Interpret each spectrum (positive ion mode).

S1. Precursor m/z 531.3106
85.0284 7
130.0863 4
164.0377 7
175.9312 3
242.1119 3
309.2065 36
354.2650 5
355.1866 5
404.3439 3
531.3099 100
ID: Fragments with one fitting formula: 130.0863 C6H12NO2+, 85.0284 C4H5O2+. Candidate ion formulas, none certain: C26H47N2O7S+ (50% of fragment height). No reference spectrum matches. CE 25.

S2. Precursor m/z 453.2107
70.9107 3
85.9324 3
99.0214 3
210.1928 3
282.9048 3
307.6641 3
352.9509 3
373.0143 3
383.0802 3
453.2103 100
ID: The ion is C18H38KO10+. Another ion of the same compound would help confirm this. CE 20.

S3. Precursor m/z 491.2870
185.0966 8 C13H13O+
189.1127 9 C9H17O4+
261.2215 7 C18H29O+
275.0664 18
279.2323 100 C18H31O2+
280.2358 5
297.2429 35 C18H33O3+
315.1930 7
419.2442 13 C24H35O6+ (loss of H8O4)
437.2552 13 C24H37O7+ (loss of 3 H2O)
ID: Best ion formula, uncertain: C24H43O10+. (p = 0.69). CE 20.
Candidates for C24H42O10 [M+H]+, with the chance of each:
  9-Hydroxy-10-O-glucuronoside-12Z-octadecenoate, CCCCCC=CCC(OC1OC(C(=O)O)C(O)C(O)C1O)C(O)CCCCCCCC(=O)O, p=0.06
  12-Hydroxy-13-O-glucuronoside-octadec-9Z-enoate, CCCCCC(O)C(CC=CCCCCCCCC(=O)O)OC1OC(C(=O)O)C(O)C(O)C1O, p=0.05
  12-O-Glucuronoside-13-hydroxyoctadec-9Z-enoate, CCCCCC(OC1OC(C(=O)O)C(O)C(O)C1O)C(O)CC=CCCCCCCCC(=O)O, p=0.05
  not listed, p=0.84

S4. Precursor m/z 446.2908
70.0560 3
79.9073 3
157.0888 4
162.0449 4
325.2532 47 C23H33O+
335.2371 8 C24H31O+
353.2481 20 C24H33O2+ (loss of C2H7NO3)
371.2584 84 C24H35O3+ (loss of C2H5NO2)
428.2795 10 C26H38NO4+ (loss of H2O)
446.2905 100 precursor
ID: Likely formula C26H39NO5 ([M+H]+, ion C26H40NO5+). Likely class: Steroids and steroid derivatives. (p = 0.85). CE 20.

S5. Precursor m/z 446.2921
178.2255 6
232.9287 7
325.2532 43 C23H33O+
335.2383 9 C24H31O+
353.2484 17 C24H33O2+ (loss of C2H7NO3)
371.2587 71 C24H35O3+ (loss of C2H5NO2)
405.1045 19
423.1156 5
428.2812 9 C26H38NO4+ (loss of H2O)
446.2911 100 precursor
ID: Likely formula C26H39NO5 ([M+H]+, ion C26H40NO5+). Likely class: Steroids and steroid derivatives. A better scan would help confirm this. (p = 0.83). CE 20.

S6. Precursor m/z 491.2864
178.2300 6
189.1130 6 C9H17O4+
203.1273 6 C10H19O4+
261.2222 7 C18H29O+
275.0655 5
279.2326 100 C18H31O2+
297.2433 31 C18H33O3+
418.1434 8
419.2440 11 C24H35O6+ (loss of H8O4)
437.2550 16 C24H37O7+ (loss of 3 H2O)
ID: Best ion formula, uncertain: C24H43O10+. (p = 0.69). CE 20.
Candidates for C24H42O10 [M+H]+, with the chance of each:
  9-Hydroxy-10-O-glucuronoside-12Z-octadecenoate, CCCCCC=CCC(OC1OC(C(=O)O)C(O)C(O)C1O)C(O)CCCCCCCC(=O)O, p=0.06
  12-Hydroxy-13-O-glucuronoside-octadec-9Z-enoate, CCCCCC(O)C(CC=CCCCCCCCC(=O)O)OC1OC(C(=O)O)C(O)C(O)C1O, p=0.05
  12-O-Glucuronoside-13-hydroxyoctadec-9Z-enoate, CCCCCC(OC1OC(C(=O)O)C(O)C(O)C1O)C(O)CC=CCCCCCCCC(=O)O, p=0.05
  not listed, p=0.84

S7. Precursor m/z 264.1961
58.0654 100 C3H8N+
80.9429 3
84.9599 6
120.8786 3
189.0914 26
199.8182 3
223.0643 5
241.0739 5
241.9216 4
264.1961 20 precursor
ID: [M+H]+ of C16H25NO2; best candidate, uncertain: Tramadol, COc1cccc(C2(O)CCCCC2CN(C)C)c1. (p = 0.56). CE 20.
Candidates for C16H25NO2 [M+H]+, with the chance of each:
  Tramadol, COc1cccc(C2(O)CCCCC2CN(C)C)c1, p=0.56
  Desvenlafaxine, CN(C)CC(c1ccc(O)cc1)C1(O)CCCCC1, p=0.05
  CC1CCCC(CN(C)C)C1(O)c1cccc(O)c1, p=0.03
  not listed, p=0.36

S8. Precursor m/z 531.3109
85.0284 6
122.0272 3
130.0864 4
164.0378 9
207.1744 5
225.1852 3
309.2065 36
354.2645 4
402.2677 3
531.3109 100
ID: Fragments with one fitting formula: 130.0864 C6H12NO2+, 85.0284 C4H5O2+. Candidate ion formulas, none certain: C26H47N2O7S+ (70% of fragment height). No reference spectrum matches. CE 25.

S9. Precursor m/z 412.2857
76.0394 2 C2H6NO2+
158.0817 9 C7H12NO3+
213.1639 2 C16H21+
227.1797 4 C17H23+
241.1950 4 C18H25+
309.2582 2 C23H33+
319.2422 5 C24H31+ (loss of C2H7NO3)
337.2531 19 C24H33O+ (loss of C2H5NO2)
384.2898 2 C25H38NO2+ (loss of CO)
412.2851 100 precursor
ID: Best ion formula, uncertain: C26H38NO3+. (p = 0.57). CE 20.

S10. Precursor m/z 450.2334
80.9480 3
83.0855 5 C6H11+
101.0236 100 C4H5O3+
119.0341 96 C4H7O4+
139.1481 7 C10H19+
154.8398 3
216.1129 3
262.0551 3
273.1247 3
427.1432 3
ID: Best ion formula, uncertain: C20H36NO10+. (p = 0.57). CE 20.

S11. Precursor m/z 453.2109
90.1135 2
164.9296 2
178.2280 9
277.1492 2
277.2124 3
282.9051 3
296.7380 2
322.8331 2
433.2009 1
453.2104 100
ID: Best ion formula, uncertain: C18H38KO10+. Another ion of the same compound would help confirm this. CE 20.

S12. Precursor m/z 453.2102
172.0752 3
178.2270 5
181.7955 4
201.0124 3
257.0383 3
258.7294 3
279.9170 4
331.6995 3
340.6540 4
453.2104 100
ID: The ion is C18H38KO10+. Another ion of the same compound would help confirm this. CE 20.

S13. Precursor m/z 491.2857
171.1012 9 C9H15O3+
185.0964 7 C13H13O+
261.2220 7 C18H29O+
275.0663 20
279.2322 100 C18H31O2+
297.2426 39 C18H33O3+
315.2317 8 C21H31O2+
401.2336 9 C24H33O5+ (loss of H10O5)
419.2443 13 C24H35O6+ (loss of H8O4)
437.2546 18 C24H37O7+ (loss of 3 H2O)
ID: Likely formula C24H42O10 ([M+H]+, ion C24H43O10+). (p = 0.70). CE 20.
Candidates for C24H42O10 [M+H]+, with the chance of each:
  12-O-Glucuronoside-13-hydroxyoctadec-9Z-enoate, CCCCCC(OC1OC(C(=O)O)C(O)C(O)C1O)C(O)CC=CCCCCCCCC(=O)O, p=0.19
  9-Hydroxy-10-O-glucuronoside-12Z-octadecenoate, CCCCCC=CCC(OC1OC(C(=O)O)C(O)C(O)C1O)C(O)CCCCCCCC(=O)O, p=0.15
  12-Hydroxy-13-O-glucuronoside-octadec-9Z-enoate, CCCCCC(O)C(CC=CCCCCCCCC(=O)O)OC1OC(C(=O)O)C(O)C(O)C1O, p=0.14
  10-Hydroxy-octadec-12Z-enoate-9-glucuronide, CCCCCC=CCC(O)C(CCCCCCCC(=O)O)OC1OC(C(=O)O)C(O)C(O)C1O, p=0.04
  not listed, p=0.48

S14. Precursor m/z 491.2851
261.2215 9 C18H29O+
275.0651 19
279.2321 100 C18H31O2+
297.2425 40 C18H33O3+
315.1928 7
315.2310 7
419.2430 12 C24H35O6+ (loss of H8O4)
426.9582 12
437.2538 16 C24H37O7+ (loss of 3 H2O)
441.0725 6
ID: Likely formula C24H42O10 ([M+H]+, ion C24H43O10+). Likely class: Fatty Acyls. (p = 0.81). CE 20.
Candidates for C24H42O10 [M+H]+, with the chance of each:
  9-Hydroxy-10-O-glucuronoside-12Z-octadecenoate, CCCCCC=CCC(OC1OC(C(=O)O)C(O)C(O)C1O)C(O)CCCCCCCC(=O)O, p=0.18
  12-Hydroxy-13-O-glucuronoside-octadec-9Z-enoate, CCCCCC(O)C(CC=CCCCCCCCC(=O)O)OC1OC(C(=O)O)C(O)C(O)C1O, p=0.15
  12-O-Glucuronoside-13-hydroxyoctadec-9Z-enoate, CCCCCC(OC1OC(C(=O)O)C(O)C(O)C1O)C(O)CC=CCCCCCCCC(=O)O, p=0.12
  10-Hydroxy-octadec-12Z-enoate-9-glucuronide, CCCCCC=CCC(O)C(CCCCCCCC(=O)O)OC1OC(C(=O)O)C(O)C(O)C1O, p=0.05
  not listed, p=0.50

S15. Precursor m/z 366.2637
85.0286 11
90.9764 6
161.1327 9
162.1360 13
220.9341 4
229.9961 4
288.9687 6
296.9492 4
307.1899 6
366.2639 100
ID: The ion is C21H36NO4+. A better scan would help confirm this. CE 20.

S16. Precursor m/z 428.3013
60.0808 1 C3H10N+
85.0283 2 C4H5O2+
178.9926 1
185.8313 1
301.0587 1
323.2215 4 C19H31O4+
351.2171 3 C20H31O5+ (loss of C3H11NO)
359.0283 1
369.2271 4 C20H33O6+ (loss of C3H9N)
428.3009 100 precursor
ID: Best ion formula, uncertain: C23H42NO6+. (p = 0.64). CE 20.

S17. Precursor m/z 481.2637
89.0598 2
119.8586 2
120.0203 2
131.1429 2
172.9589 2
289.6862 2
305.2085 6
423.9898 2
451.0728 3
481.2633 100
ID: Fragments with one fitting formula: 131.1429 C8H19O+, 89.0598 C4H9O2+. Formula: undetermined. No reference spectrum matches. CE 20.

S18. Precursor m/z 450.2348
83.0856 4
101.0236 100 C4H5O3+
119.0342 87 C4H7O4+
131.0026 4
139.1485 5 C10H19+
152.9352 4
317.8243 4
338.0313 4
354.8445 4
409.1929 4
ID: Best ion formula, uncertain: C20H36NO10+. (p = 0.57). CE 20.

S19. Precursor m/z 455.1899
90.9767 3
141.0162 11 C4H6NaO4+
178.2266 4
279.1567 100 C14H24NaO4+
279.1931 11 C15H28NaO3+
279.2300 3
294.0559 3
317.0482 7 C10H14NaO10+
386.8633 3
455.1891 71 precursor
ID: Likely formula C20H32O10 ([M+Na]+, ion C20H32NaO10+). (p = 0.82). CE 20.

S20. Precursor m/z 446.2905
304.0669 3
325.2523 48 C23H33O+
335.2369 8 C24H31O+
353.2489 16 C24H33O2+ (loss of C2H7NO3)
371.2580 81 C24H35O3+ (loss of C2H5NO2)
404.9495 4
405.1058 14
422.9604 12
428.2786 7
446.2900 100 precursor
ID: The ion is C26H40NO5+. A better scan would help confirm this. (p = 0.98). CE 20.

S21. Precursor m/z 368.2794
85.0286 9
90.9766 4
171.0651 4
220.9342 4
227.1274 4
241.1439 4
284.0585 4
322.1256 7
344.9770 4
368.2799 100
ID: The ion is C21H38NO4+. A better scan would help confirm this. CE 20.

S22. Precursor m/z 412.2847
76.0393 3 C2H6NO2+
158.0814 9 C7H12NO3+
199.1481 2 C15H19+
213.1634 3 C16H21+
227.1799 4 C17H23+
241.1949 2 C18H25+
282.9048 3
319.2427 6 C24H31+ (loss of C2H7NO3)
337.2531 17 C24H33O+ (loss of C2H5NO2)
412.2847 100 precursor
ID: Likely formula C26H41NO5 ([M+H-2H2O]+, ion C26H38NO3+). (p = 0.89). CE 20.

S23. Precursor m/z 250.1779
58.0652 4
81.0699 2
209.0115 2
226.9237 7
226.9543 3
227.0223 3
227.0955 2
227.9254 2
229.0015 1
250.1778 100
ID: Fragments with one fitting formula: 81.0699 C6H9+, 58.0652 C3H8N+. Formula: undetermined. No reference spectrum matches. CE 20.

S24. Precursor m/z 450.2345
83.0859 4
101.0236 100 C4H5O3+
110.9007 3
119.0342 75 C4H7O4+
139.1487 5 C10H19+
178.2270 9
243.2425 4
257.1743 4
289.0580 4
410.3806 3
ID: Best ion formula, uncertain: C20H36NO10+. (p = 0.57). CE 20.

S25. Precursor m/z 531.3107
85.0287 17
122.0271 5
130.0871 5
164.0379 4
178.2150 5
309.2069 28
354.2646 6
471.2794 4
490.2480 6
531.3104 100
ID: Fragments with one fitting formula: 85.0287 C4H5O2+. Candidate ion formulas, none certain: C26H47N2O7S+ (56% of fragment height). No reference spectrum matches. CE 25.

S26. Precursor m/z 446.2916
214.9180 6
232.9287 7
286.0339 5
325.2529 44 C23H33O+
335.2389 5
353.2478 23 C24H33O2+ (loss of C2H7NO3)
371.2588 84 C24H35O3+ (loss of C2H5NO2)
405.1056 28
428.2812 15 C26H38NO4+ (loss of H2O)
446.2908 100 precursor
ID: Likely formula C26H39NO5 ([M+H]+, ion C26H40NO5+). Likely class: Steroids and steroid derivatives. A better scan would help confirm this. (p = 0.83). CE 20.

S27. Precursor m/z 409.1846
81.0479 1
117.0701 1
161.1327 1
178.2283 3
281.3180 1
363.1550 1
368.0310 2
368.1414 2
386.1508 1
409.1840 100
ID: Best ion formula, uncertain: C16H34KO9+. Another ion of the same compound would help confirm this. CE 20.

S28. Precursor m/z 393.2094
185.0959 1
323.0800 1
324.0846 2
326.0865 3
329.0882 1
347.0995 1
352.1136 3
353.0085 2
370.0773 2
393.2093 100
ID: Best ion formula, uncertain: C16H34NaO9+. Another ion of the same compound would help confirm this. CE 20.

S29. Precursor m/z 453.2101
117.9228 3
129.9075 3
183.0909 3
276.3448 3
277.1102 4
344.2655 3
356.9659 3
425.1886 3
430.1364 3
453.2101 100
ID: The ion is C18H38KO10+. Another ion of the same compound would help confirm this. CE 20.

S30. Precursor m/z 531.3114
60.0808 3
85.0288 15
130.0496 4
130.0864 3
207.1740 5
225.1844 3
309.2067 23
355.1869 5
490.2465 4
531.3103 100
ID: Fragments with one fitting formula: 130.0864 C6H12NO2+, 130.0496 C5H8NO3+, 85.0288 C4H5O2+, 60.0808 C3H10N+. Formula: undetermined. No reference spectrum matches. CE 25.

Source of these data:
Species named by the depositors: Homo sapiens
Data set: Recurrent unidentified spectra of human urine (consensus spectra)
